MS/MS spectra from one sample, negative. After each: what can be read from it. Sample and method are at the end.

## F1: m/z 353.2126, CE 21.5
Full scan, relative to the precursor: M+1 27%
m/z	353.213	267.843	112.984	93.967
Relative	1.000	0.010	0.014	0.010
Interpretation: Ion formula probably C23H29O3-. This scan alone may not settle the call. Retention time: 2115 s.

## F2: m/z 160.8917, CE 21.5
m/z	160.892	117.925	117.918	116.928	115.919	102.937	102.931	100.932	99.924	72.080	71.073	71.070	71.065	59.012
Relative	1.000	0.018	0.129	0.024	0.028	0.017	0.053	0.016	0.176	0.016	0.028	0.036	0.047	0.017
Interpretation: Likely inorganic or metal-containing ion. Confidence 0.80. The spectrum may be mixed. Retention time: 2109 s.

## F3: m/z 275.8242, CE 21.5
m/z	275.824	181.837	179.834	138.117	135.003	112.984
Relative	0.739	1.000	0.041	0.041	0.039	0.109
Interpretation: Likely inorganic or metal-containing ion. Confidence 0.65. Retention time: 2111 s.

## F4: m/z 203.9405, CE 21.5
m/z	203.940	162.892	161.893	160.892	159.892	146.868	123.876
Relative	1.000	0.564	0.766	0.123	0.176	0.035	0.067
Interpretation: Likely inorganic or metal-containing ion. Confidence 0.80. Retention time: 2114 s.

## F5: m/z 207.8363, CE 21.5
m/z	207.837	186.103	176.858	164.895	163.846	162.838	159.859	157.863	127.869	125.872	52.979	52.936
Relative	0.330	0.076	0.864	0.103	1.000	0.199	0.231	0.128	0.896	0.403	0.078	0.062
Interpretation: Likely inorganic or metal-containing ion. Confidence 0.80. The spectrum may be mixed. Retention time: 2109 s.

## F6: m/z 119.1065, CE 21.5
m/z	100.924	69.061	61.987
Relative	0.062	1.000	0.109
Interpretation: Likely inorganic or metal-containing ion. This scan alone may not settle the call. Confidence 0.78. The spectrum may be mixed. Retention time: 2114 s.

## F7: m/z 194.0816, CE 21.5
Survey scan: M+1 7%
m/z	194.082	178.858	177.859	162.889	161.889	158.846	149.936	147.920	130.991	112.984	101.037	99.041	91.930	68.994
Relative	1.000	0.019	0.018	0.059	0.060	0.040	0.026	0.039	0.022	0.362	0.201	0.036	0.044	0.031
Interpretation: Likely inorganic or metal-containing ion. This scan alone may not settle the call. Confidence 0.78. Retention time: 2111 s.

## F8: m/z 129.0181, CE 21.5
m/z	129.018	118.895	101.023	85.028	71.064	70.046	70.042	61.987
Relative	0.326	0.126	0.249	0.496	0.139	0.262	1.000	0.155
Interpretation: Likely inorganic or metal-containing ion. This scan alone may not settle the call. Confidence 0.78. The spectrum may be mixed. Retention time: 2112 s.

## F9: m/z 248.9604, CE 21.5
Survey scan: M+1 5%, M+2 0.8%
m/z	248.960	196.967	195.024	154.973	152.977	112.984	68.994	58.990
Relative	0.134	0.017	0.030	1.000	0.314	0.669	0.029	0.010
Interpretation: Likely inorganic or metal-containing ion. Confidence 0.80. Retention time: 2106 s.

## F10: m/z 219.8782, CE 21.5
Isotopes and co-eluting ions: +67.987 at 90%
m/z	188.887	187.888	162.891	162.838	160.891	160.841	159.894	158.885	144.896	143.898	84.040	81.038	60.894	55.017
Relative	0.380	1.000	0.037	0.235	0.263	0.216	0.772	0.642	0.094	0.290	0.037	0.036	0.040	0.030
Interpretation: Likely inorganic or metal-containing ion. Confidence 0.80. Retention time: 2117 s.

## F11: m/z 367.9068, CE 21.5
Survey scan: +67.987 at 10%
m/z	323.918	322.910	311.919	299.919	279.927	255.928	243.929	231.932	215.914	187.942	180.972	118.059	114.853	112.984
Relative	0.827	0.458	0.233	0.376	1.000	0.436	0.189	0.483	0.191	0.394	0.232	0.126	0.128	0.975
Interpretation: Likely inorganic or metal-containing ion. Confidence 0.80. Retention time: 2111 s.

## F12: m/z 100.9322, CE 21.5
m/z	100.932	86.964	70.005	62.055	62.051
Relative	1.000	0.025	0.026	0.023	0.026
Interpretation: Likely inorganic or metal-containing ion. This scan alone may not settle the call. Confidence 0.78. Retention time: 2110 s.

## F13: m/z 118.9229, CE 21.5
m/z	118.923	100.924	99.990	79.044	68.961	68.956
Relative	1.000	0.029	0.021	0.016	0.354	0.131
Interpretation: Likely inorganic or metal-containing ion. Confidence 0.80. The spectrum may be mixed. Retention time: 2109 s.

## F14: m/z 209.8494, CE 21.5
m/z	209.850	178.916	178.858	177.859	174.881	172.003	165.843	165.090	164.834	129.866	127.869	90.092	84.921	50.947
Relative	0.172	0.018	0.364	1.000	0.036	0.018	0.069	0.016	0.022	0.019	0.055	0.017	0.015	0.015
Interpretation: Likely inorganic or metal-containing ion. Confidence 0.80. Retention time: 2107 s.

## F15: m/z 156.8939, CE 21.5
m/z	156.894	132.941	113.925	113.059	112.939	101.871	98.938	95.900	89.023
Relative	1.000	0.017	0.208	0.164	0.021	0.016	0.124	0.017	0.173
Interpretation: Likely inorganic or metal-containing ion. Confidence 0.80. The spectrum may be mixed. Retention time: 2107 s.

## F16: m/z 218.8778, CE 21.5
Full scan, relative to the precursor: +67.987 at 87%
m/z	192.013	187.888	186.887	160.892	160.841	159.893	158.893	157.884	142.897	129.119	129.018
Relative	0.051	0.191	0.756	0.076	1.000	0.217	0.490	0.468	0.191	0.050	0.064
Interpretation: Likely inorganic or metal-containing ion. Confidence 0.80. Retention time: 2107 s.

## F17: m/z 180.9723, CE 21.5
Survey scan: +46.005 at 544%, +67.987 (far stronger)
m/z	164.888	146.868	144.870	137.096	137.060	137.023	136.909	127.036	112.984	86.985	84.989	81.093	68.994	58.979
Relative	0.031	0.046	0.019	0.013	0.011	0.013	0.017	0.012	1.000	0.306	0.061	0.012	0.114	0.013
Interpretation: Likely inorganic or metal-containing ion. Confidence 0.80. Retention time: 2114 s.

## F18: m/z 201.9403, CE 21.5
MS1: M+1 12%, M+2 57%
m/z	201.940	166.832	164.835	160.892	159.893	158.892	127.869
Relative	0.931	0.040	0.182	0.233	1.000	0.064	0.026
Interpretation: Likely inorganic or metal-containing ion. Confidence 0.80. Retention time: 2115 s.

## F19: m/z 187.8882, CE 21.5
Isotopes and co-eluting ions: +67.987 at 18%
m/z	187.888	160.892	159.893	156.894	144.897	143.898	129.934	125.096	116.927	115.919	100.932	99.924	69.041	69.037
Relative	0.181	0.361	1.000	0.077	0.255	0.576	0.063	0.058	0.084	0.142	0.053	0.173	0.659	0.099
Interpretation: Likely inorganic or metal-containing ion. Confidence 0.80. Retention time: 2117 s.

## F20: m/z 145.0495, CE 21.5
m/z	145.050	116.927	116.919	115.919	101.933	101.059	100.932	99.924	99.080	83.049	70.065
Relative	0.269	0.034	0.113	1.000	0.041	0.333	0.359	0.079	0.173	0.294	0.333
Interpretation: Likely inorganic or metal-containing ion. This scan alone may not settle the call. Confidence 0.78. The spectrum may be mixed. Retention time: 2116 s.

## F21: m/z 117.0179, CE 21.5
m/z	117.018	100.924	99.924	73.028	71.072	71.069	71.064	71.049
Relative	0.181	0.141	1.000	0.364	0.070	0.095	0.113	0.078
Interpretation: Likely inorganic or metal-containing ion. Confidence 0.80. The spectrum may be mixed. Retention time: 2111 s.

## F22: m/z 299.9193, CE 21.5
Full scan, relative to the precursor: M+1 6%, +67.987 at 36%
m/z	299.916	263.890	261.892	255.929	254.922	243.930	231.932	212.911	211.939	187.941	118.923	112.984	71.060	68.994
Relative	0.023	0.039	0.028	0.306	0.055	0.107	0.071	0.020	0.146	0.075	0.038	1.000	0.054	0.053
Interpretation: Likely inorganic or metal-containing ion. Confidence 0.80. Retention time: 2110 s.

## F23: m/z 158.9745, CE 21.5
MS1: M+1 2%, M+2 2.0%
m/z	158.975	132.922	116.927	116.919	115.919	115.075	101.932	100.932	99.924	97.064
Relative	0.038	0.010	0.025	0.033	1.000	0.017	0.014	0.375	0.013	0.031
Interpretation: Likely inorganic or metal-containing ion. Confidence 0.80. Retention time: 2118 s.

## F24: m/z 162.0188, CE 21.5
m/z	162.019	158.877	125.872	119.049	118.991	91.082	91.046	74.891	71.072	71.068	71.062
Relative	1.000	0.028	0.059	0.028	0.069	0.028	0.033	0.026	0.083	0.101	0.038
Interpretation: Likely inorganic or metal-containing ion. This scan alone may not settle the call. Confidence 0.78. Retention time: 2117 s.

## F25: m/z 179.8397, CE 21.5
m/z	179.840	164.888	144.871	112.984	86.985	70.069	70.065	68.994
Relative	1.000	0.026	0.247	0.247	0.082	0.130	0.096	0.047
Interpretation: Likely inorganic or metal-containing ion. Confidence 0.80. Retention time: 2109 s.

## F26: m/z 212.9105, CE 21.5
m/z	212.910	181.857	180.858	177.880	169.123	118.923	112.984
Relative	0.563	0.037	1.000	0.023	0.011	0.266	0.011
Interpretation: Likely inorganic or metal-containing ion. Confidence 0.80. The spectrum may be mixed. Retention time: 2112 s.

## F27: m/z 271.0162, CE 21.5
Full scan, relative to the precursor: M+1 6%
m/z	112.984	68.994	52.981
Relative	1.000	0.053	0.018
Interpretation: Likely inorganic or metal-containing ion. This scan alone may not settle the call. Confidence 0.78. Retention time: 2111 s.

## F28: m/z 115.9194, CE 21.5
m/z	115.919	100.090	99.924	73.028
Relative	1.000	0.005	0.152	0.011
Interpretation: Likely inorganic or metal-containing ion. This scan alone may not settle the call. Confidence 0.78. Retention time: 2116 s.

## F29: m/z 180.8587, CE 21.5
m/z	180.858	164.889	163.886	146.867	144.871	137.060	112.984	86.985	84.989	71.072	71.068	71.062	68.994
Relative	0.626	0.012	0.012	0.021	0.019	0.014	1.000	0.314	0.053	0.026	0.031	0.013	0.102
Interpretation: Likely inorganic or metal-containing ion. Confidence 0.80. The spectrum may be mixed. Retention time: 2114 s.

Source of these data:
Species: Solanum lycopersicum
Instrument: Thermo Q Exactive Plus Orbitrap
Run details: material: roots; strain: Moneymaker; extract: isopropanol/chloroform/methanol lipid extraction; treatment: control (no waterlogging); method: C30 reversed phase, negative mode; chromatography: Reversed phase; Thermo Accucore C30 (150 x 2.1mm,2.6um)
Dataset: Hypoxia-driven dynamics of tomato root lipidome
